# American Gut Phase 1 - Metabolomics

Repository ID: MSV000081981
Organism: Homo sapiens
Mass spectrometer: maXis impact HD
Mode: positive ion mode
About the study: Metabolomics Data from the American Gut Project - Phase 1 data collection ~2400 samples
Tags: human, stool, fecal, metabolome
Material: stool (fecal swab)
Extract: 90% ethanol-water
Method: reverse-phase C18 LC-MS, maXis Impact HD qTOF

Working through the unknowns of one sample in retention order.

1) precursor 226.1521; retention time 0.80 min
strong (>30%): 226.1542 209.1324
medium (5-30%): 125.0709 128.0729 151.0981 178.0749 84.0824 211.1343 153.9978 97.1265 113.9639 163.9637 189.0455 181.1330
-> No confident match or formula.

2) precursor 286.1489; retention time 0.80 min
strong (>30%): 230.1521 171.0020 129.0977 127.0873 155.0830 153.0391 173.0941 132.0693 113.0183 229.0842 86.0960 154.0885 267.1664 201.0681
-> Small ions: 127.0873 C6H11N2O+, 86.0960 C5H12N+. Often a marker: 86.0960 (leucine or isoleucine immonium); isomers are possible.

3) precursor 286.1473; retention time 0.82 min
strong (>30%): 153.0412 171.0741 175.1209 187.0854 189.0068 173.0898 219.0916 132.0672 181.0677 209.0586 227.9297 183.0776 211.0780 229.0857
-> Not annotated.

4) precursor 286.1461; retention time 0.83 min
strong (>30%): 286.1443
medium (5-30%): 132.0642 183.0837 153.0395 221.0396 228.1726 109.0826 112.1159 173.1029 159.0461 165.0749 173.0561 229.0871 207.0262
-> Unknown.

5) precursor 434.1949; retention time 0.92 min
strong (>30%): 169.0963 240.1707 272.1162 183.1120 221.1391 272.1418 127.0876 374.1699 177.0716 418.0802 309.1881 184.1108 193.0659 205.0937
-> Neutral losses: C6H10O5 to 272.1418. Small ions: 127.0876 C6H11N2O+.

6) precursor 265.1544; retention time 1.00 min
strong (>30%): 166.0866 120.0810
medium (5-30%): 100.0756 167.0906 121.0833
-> Tentatively 2-(5-aminopentanoylamino)-3-phenylpropanoic acid, NCCCCC(=O)NC(Cc1ccccc1)C(=O)O or a related isomer (C14H20N2O3, [M+H]+). Confidence 0.52.
Chance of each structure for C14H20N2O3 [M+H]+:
2-(5-aminopentanoylamino)-3-phenylpropanoic acid, NCCCCC(=O)NC(Cc1ccccc1)C(=O)O (0.24)
2-(4-aminopentanoylamino)-3-phenylpropanoic acid, CC(N)CCC(=O)NC(Cc1ccccc1)C(=O)O (0.11)
2-[(4-amino-2-methylbutanoyl)amino]-3-phenylpropanoic acid, CC(CCN)C(=O)NC(Cc1ccccc1)C(=O)O (0.04)
none of these (0.61)
Assigned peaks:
100.0756 C5H10NO+
120.0810 C8H10N+
166.0866 C9H12NO2+ (C5H9NO lost)

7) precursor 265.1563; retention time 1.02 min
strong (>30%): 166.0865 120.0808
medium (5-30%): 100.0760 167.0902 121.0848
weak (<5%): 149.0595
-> Tentatively 2-(5-aminopentanoylamino)-3-phenylpropanoic acid, NCCCCC(=O)NC(Cc1ccccc1)C(=O)O or a related isomer (C14H20N2O3, [M+H]+). Class: Carboxylic acids and derivatives. Confidence 0.52.
Chance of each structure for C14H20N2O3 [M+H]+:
2-(5-aminopentanoylamino)-3-phenylpropanoic acid, NCCCCC(=O)NC(Cc1ccccc1)C(=O)O (0.24)
2-(4-aminopentanoylamino)-3-phenylpropanoic acid, CC(N)CCC(=O)NC(Cc1ccccc1)C(=O)O (0.11)
2-[(4-amino-2-methylbutanoyl)amino]-3-phenylpropanoic acid, CC(CCN)C(=O)NC(Cc1ccccc1)C(=O)O (0.04)
none of these (0.61)
Assigned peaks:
100.0760 C5H10NO+
120.0808 C8H10N+
149.0595 C9H9O2+
166.0865 C9H12NO2+ (C5H9NO lost)

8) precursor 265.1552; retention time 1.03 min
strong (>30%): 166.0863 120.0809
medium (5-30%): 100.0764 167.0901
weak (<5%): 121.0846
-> Tentatively 2-(5-aminopentanoylamino)-3-phenylpropanoic acid, NCCCCC(=O)NC(Cc1ccccc1)C(=O)O or a related isomer (C14H20N2O3, [M+H]+). Confidence 0.52.
Chance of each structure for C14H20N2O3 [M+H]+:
2-(5-aminopentanoylamino)-3-phenylpropanoic acid, NCCCCC(=O)NC(Cc1ccccc1)C(=O)O (0.24)
2-(4-aminopentanoylamino)-3-phenylpropanoic acid, CC(N)CCC(=O)NC(Cc1ccccc1)C(=O)O (0.11)
2-[(4-amino-2-methylbutanoyl)amino]-3-phenylpropanoic acid, CC(CCN)C(=O)NC(Cc1ccccc1)C(=O)O (0.04)
none of these (0.61)
Assigned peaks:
100.0764 C5H10NO+
120.0809 C8H10N+
166.0863 C9H12NO2+ (C5H9NO lost)

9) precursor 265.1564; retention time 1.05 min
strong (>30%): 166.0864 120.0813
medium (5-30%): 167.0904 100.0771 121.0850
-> Tentatively 2-(5-aminopentanoylamino)-3-phenylpropanoic acid, NCCCCC(=O)NC(Cc1ccccc1)C(=O)O or a related isomer (C14H20N2O3, [M+H]+). Class: Carboxylic acids and derivatives. Confidence 0.52.
Chance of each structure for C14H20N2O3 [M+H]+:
2-(5-aminopentanoylamino)-3-phenylpropanoic acid, NCCCCC(=O)NC(Cc1ccccc1)C(=O)O (0.24)
2-(4-aminopentanoylamino)-3-phenylpropanoic acid, CC(N)CCC(=O)NC(Cc1ccccc1)C(=O)O (0.11)
2-[(4-amino-2-methylbutanoyl)amino]-3-phenylpropanoic acid, CC(CCN)C(=O)NC(Cc1ccccc1)C(=O)O (0.04)
none of these (0.61)
Assigned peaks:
120.0813 C8H10N+
166.0864 C9H12NO2+ (C5H9NO lost)

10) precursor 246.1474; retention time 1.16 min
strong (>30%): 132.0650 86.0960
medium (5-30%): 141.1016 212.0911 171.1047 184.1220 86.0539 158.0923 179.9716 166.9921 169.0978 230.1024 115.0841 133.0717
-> Small ions: 86.0960 C5H12N+. Often a marker: 86.0960 (leucine or isoleucine immonium); isomers are possible.

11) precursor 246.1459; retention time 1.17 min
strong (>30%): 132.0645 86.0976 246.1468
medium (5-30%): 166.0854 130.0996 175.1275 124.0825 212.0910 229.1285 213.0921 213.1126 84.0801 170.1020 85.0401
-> Tentative composition C10H20N3O4+. This scan alone may not settle the call.

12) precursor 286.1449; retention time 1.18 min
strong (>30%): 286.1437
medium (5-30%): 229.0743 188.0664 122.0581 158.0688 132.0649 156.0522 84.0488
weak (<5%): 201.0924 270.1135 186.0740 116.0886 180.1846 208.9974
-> Small ions: 132.0649 C5H10NO3+.

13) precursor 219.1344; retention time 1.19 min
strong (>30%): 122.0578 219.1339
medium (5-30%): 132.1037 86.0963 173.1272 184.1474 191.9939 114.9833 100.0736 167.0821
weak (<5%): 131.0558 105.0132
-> Tentatively Serylleucine, CC(C)CC(NC(=O)C(N)CO)C(=O)O or a related isomer (C9H18N2O4, [M+H]+). This scan alone may not settle the call. Confidence 0.61.
Chance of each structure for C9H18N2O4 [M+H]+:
Serylleucine, CC(C)CC(NC(=O)C(N)CO)C(=O)O (0.61)
Ser-Ile, CCC(C)C(NC(=O)C(N)CO)C(=O)O (0.04)
none of these (0.35)
Assigned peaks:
86.0963 C5H12N+
167.0821 C8H11N2O2+ (CH8O2 lost)
219.1339 C9H19N2O4+ (precursor)

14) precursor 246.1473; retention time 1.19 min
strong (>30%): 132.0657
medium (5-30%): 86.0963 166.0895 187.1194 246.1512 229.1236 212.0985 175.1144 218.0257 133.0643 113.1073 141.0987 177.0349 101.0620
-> Small ions: 113.1073 C6H13N2+, 86.0963 C5H12N+. Often a marker: 86.0963 (leucine or isoleucine immonium); isomers are possible.

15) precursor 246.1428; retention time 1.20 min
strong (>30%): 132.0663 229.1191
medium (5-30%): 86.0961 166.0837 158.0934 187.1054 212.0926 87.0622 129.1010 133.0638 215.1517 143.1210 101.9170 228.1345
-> Small ions: 86.0961 C5H12N+. Often a marker: 86.0961 (leucine or isoleucine immonium); isomers are possible.

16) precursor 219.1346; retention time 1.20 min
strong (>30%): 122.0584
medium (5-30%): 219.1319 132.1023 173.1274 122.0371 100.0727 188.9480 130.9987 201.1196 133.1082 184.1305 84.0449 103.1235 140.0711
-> Tentatively Serylleucine, CC(C)CC(NC(=O)C(N)CO)C(=O)O or a related isomer (C9H18N2O4, [M+H]+). This scan alone may not settle the call. Confidence 0.53.
Chance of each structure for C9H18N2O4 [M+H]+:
Serylleucine, CC(C)CC(NC(=O)C(N)CO)C(=O)O (0.45)
Ser-Ile, CCC(C)C(NC(=O)C(N)CO)C(=O)O (0.03)
none of these (0.52)
Assigned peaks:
84.0449 C4H6NO+
103.1235 C5H15N2+
132.1023 C6H14NO2+ (C3H5NO2 lost)
140.0711 C7H10NO2+ (C2H9NO2 lost)
219.1319 C9H19N2O4+ (precursor)

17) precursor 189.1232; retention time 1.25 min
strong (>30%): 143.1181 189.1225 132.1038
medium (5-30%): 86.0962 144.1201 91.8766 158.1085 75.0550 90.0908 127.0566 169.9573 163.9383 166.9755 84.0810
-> Likely formula C8H16N2O3 ([M+H]+, ion C8H17N2O3+). Class: Carboxylic acids and derivatives. This scan alone may not settle the call. Confidence 0.83.
Chance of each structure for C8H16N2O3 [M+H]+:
Gly-Ile, CCC(C)C(NC(=O)CN)C(=O)O (0.11)
Gly-Leu, CC(C)CC(NC(=O)CN)C(=O)O (0.06)
none of these (0.83)
Assigned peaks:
75.0550 C2H7N2O+
84.0810 C5H10N+
86.0962 C5H12N+
90.0908 C4H12NO+ (C4H5NO2 lost)
143.1181 C7H15N2O+ (CH2O2 lost)
189.1225 C8H17N2O3+ (precursor)

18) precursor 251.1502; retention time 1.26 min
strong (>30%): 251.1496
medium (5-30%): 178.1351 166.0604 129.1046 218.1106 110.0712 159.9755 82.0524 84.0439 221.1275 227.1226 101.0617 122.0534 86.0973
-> Composition C12H19N4O2+; not identified further. This scan alone may not settle the call.

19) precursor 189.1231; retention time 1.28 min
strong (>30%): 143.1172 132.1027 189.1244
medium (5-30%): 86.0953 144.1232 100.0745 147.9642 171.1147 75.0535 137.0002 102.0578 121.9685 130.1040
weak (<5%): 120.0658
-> Likely formula C8H16N2O3 ([M+H]+, ion C8H17N2O3+). This scan alone may not settle the call. Confidence 0.92.
Chance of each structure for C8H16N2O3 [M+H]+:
Gly-Ile, CCC(C)C(NC(=O)CN)C(=O)O (0.15)
Gly-Leu, CC(C)CC(NC(=O)CN)C(=O)O (0.08)
none of these (0.77)
Assigned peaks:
120.0658 C4H10NO3+ (C4H7N lost)
132.1027 C6H14NO2+ (C2H3NO lost)
143.1172 C7H15N2O+ (CH2O2 lost)
189.1244 C8H17N2O3+ (precursor)

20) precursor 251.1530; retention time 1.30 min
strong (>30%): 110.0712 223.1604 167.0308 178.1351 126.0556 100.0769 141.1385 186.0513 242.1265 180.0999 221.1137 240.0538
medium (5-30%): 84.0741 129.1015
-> Small ions: 141.1385 C8H17N2+.

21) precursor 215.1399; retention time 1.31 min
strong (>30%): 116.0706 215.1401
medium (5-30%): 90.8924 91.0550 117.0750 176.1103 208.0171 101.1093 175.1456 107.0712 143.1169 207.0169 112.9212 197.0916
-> Likely formula C10H18N2O3 ([M+H]+, ion C10H19N2O3+). This scan alone may not settle the call. Confidence 0.74.
Chance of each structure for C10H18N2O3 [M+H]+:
Valylproline, CC(C)C(N)C(=O)N1CCCC1C(=O)O (0.10)
none of these (0.90)
Assigned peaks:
91.0550 C7H7+
107.0712 C4H11O3+
116.0706 C5H10NO2+ (C5H9NO lost)
215.1401 C10H19N2O3+ (precursor)

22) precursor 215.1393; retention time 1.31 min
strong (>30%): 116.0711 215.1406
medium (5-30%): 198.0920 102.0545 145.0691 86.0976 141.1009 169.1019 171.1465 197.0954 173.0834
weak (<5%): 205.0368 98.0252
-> Likely formula C10H18N2O3 ([M+H]+, ion C10H19N2O3+). This scan alone may not settle the call. Confidence 0.75.
Chance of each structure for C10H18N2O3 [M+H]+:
Valylproline, CC(C)C(N)C(=O)N1CCCC1C(=O)O (0.11)
none of these (0.89)
Assigned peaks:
102.0545 C4H8NO2+
116.0711 C5H10NO2+ (C5H9NO lost)
215.1406 C10H19N2O3+ (precursor)

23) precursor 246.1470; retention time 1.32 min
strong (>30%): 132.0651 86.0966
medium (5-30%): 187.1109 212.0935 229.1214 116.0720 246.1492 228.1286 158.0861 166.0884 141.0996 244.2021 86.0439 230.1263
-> Neutral losses: NH3 to 229.1214. Small ions: 86.0966 C5H12N+. Often a marker: 86.0966 (leucine or isoleucine immonium); isomers are possible.

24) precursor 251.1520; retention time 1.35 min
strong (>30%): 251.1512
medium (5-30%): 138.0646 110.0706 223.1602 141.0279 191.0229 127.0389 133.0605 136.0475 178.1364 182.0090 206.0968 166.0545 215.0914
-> Tentative composition C12H19N4O2+. This scan alone may not settle the call.

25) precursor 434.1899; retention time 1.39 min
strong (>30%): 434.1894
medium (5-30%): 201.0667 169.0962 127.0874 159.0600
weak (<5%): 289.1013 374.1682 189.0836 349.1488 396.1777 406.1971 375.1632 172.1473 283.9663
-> Neutral losses: CO to 406.1971, C2H4O2 to 374.1682. Small ions: 127.0874 C6H11N2O+.

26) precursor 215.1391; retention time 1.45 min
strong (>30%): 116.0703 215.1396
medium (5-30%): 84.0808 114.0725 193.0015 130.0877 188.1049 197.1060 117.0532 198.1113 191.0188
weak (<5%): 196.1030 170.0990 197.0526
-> Likely formula C10H18N2O3 ([M+H]+, ion C10H19N2O3+). Class: Carboxylic acids and derivatives. Confidence 0.90.
Chance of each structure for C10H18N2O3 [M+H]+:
Valylproline, CC(C)C(N)C(=O)N1CCCC1C(=O)O (0.30)
none of these (0.70)
Assigned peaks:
84.0808 C5H10N+
116.0703 C5H10NO2+ (C5H9NO lost)
215.1396 C10H19N2O3+ (precursor)

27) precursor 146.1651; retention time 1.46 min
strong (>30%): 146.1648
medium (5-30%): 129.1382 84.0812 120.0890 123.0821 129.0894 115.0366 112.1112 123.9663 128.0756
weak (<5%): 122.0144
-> Likely formula C7H19N3 ([M+H]+, ion C7H20N3+).

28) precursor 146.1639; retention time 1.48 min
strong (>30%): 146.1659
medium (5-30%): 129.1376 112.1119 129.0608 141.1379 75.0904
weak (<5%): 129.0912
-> Neutral losses: NH3 to 129.1376.

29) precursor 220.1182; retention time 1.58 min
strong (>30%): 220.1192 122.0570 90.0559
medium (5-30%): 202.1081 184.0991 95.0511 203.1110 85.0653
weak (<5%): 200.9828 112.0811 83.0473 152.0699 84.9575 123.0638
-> Tentatively pantothenic acid, CC(C)(CO)C(O)C(=O)NCCC(=O)O (C9H17NO5, [M+H]+). Confidence 0.56.
Chance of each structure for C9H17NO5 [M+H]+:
pantothenic acid, CC(C)(CO)C(O)C(=O)NCCC(=O)O (0.56)
2-[(2,4-dihydroxy-4-methylpentanoyl)amino]propanoic acid, CC(NC(=O)C(O)CC(C)(C)O)C(=O)O (0.03)
none of these (0.41)
Assigned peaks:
85.0653 C5H9O+
90.0559 C3H8NO2+
152.0699 C8H10NO2+ (CH8O3 lost)
202.1081 C9H16NO4+ (H2O lost)
220.1192 C9H18NO5+ (precursor)
